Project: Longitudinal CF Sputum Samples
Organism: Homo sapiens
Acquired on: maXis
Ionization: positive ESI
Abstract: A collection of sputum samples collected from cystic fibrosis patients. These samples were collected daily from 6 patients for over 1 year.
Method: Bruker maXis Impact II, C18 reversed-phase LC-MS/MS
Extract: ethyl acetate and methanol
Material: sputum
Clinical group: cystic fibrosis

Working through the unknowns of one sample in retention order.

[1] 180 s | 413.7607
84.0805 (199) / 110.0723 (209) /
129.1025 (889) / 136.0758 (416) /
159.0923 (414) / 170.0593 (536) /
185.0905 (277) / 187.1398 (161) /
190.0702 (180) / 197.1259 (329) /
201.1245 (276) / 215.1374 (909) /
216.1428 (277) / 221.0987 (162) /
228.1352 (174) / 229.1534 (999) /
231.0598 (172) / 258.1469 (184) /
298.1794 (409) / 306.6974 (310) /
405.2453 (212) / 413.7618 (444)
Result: Fragments with one fitting formula: 136.0758 C8H10NO+, 129.1025 C6H13N2O+, 84.0805 C5H10N+. Often a marker: 136.0758 (tyrosine immonium), 84.0805 (lysine or pipecolate immonium); isomers are possible.

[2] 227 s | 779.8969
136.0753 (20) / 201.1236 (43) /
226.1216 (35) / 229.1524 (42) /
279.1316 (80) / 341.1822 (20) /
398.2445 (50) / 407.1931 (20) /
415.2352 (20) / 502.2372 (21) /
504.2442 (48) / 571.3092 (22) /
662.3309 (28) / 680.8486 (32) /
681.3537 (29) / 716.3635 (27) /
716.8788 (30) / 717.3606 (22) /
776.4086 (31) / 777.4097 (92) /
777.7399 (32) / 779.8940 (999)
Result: Fragments with one fitting formula: 136.0753 C8H10NO+. Often a marker: 136.0753 (tyrosine immonium); isomers are possible.

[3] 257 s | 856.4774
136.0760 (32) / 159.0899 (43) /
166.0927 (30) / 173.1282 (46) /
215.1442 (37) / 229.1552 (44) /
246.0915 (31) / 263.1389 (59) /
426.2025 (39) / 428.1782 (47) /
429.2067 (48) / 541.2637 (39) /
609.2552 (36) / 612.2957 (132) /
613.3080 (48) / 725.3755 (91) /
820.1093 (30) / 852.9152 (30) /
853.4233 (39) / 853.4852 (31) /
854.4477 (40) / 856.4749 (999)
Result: Fragments with one fitting formula: 173.1282 C8H17N2O2+, 136.0760 C8H10NO+. Often a marker: 136.0760 (tyrosine immonium); isomers are possible.

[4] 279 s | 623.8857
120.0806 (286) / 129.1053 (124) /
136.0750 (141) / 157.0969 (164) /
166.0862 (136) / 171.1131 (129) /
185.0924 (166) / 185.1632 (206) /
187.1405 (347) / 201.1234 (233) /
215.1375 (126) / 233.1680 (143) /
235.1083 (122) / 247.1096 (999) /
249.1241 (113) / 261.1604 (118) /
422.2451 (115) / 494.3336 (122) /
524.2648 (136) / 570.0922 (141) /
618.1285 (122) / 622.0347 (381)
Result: Fragments with one fitting formula: 157.0969 C7H13N2O2+, 120.0806 C8H10N+. Often a marker: 120.0806 (phenylalanine immonium); isomers are possible.

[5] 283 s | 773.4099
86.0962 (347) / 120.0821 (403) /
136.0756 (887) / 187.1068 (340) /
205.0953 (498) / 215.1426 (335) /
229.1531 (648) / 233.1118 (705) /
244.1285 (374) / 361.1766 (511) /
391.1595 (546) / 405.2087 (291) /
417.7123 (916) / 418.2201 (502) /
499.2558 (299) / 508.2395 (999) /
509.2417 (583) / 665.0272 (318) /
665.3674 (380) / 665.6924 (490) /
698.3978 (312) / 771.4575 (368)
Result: Fragments with one fitting formula: 136.0756 C8H10NO+, 86.0962 C5H12N+. Often a marker: 136.0756 (tyrosine immonium), 86.0962 (leucine or isoleucine immonium); isomers are possible.

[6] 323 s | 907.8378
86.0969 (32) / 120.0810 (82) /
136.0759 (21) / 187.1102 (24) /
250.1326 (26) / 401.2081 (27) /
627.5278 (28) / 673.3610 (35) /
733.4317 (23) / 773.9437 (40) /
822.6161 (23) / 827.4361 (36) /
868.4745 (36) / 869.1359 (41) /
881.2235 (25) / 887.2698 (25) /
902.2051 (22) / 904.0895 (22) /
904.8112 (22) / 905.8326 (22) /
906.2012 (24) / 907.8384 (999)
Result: Fragments with one fitting formula: 136.0759 C8H10NO+, 120.0810 C8H10N+, 86.0969 C5H12N+. Often a marker: 136.0759 (tyrosine immonium), 120.0810 (phenylalanine immonium), 86.0969 (leucine or isoleucine immonium); isomers are possible.

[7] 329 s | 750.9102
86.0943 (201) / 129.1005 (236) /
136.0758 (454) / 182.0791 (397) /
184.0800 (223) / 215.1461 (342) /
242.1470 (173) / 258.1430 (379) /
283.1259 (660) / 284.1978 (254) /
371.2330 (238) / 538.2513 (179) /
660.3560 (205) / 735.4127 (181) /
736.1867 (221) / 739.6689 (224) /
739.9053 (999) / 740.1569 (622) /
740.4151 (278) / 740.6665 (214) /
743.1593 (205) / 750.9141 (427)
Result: Fragments with one fitting formula: 136.0758 C8H10NO+. Often a marker: 136.0758 (tyrosine immonium); isomers are possible.

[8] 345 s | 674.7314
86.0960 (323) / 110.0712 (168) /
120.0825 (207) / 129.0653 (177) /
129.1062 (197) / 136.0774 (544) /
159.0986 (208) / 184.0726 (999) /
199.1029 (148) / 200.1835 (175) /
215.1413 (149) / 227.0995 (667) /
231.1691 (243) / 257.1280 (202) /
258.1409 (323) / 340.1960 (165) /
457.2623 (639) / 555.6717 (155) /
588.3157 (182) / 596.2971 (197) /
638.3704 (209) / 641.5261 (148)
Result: Fragments with one fitting formula: 129.0653 C5H9N2O2+, 110.0712 C5H8N3+, 86.0960 C5H12N+. Often a marker: 110.0712 (histidine immonium); isomers are possible.

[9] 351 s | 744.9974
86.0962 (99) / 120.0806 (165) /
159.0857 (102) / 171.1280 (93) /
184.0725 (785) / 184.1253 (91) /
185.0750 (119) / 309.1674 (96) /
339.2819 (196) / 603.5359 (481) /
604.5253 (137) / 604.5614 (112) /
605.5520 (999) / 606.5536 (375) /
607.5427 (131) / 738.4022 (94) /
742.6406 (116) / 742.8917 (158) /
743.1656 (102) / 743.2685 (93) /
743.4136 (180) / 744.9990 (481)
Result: Fragments with one fitting formula: 120.0806 C8H10N+, 86.0962 C5H12N+. Often a marker: 120.0806 (phenylalanine immonium); isomers are possible.

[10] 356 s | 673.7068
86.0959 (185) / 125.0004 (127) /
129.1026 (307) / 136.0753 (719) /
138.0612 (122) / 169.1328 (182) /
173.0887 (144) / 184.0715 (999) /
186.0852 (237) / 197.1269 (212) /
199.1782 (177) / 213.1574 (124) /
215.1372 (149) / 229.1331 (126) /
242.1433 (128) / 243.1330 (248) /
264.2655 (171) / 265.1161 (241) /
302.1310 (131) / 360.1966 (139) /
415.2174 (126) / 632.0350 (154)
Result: Fragments with one fitting formula: 136.0753 C8H10NO+, 129.1026 C6H13N2O+, 86.0959 C5H12N+. Often a marker: 136.0753 (tyrosine immonium); isomers are possible.

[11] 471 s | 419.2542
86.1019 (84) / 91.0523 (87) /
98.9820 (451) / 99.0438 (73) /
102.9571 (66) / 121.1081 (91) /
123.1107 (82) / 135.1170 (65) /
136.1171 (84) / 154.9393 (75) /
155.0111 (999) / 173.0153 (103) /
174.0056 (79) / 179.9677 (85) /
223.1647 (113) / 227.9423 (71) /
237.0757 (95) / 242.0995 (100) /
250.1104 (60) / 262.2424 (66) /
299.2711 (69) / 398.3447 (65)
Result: Ion formula probably C21H40O6P+.

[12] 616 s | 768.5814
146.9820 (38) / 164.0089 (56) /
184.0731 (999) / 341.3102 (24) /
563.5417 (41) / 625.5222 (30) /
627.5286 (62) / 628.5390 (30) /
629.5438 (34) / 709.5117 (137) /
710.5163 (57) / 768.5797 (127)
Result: Ion formula probably C44H81NO7P+. What was isolated is the M+2 isotope of that ion.

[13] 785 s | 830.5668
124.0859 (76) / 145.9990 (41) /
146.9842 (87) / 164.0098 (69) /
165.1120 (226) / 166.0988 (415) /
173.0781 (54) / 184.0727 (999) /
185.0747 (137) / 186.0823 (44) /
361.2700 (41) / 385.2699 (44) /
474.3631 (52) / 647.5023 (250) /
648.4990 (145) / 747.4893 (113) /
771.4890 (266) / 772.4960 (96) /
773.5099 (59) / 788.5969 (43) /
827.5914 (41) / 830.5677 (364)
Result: Likely formula C48H80NO8P ([M+H]+, ion C48H81NO8P+). Class: Glycerophospholipids.
Peak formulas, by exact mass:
- 830.5677 = C48H81NO8P+ (precursor)
- 773.5099 = C45H74O8P+ loss of C3H7N
- 648.4990 = C42H66NO4+
- 385.2699 = C18H42O6P+
- 165.1120 = C7H17O4+
- 164.0098 = C4H7NO4P+
- 146.9842 = C4H4O4P+
- 145.9990 = C4H5NO3P+

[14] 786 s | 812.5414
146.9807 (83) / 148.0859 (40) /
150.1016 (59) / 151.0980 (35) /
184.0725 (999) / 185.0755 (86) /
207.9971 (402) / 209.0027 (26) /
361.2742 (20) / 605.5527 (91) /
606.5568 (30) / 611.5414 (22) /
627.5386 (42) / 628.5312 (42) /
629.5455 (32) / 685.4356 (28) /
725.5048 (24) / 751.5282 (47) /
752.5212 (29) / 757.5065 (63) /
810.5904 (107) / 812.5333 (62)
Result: Likely the lipid PS 38:4 (C44H78NO10P, [M+H]+).
Peak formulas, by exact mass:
- 812.5333 = C44H79NO10P+ (precursor)
- 751.5282 = C43H76O8P+ loss of CH3NO2
- 628.5312 = C40H70NO4+

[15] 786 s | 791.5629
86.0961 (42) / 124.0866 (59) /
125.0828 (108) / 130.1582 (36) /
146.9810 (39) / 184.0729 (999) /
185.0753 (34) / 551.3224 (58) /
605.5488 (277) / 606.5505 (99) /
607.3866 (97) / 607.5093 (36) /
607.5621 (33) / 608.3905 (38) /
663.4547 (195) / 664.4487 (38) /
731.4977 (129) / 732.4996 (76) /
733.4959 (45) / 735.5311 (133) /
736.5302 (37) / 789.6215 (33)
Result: Tentatively the lipid PC 34:2;O2 (C42H80NO10P, [M+H]+). What was isolated is the M+1 isotope of that ion.
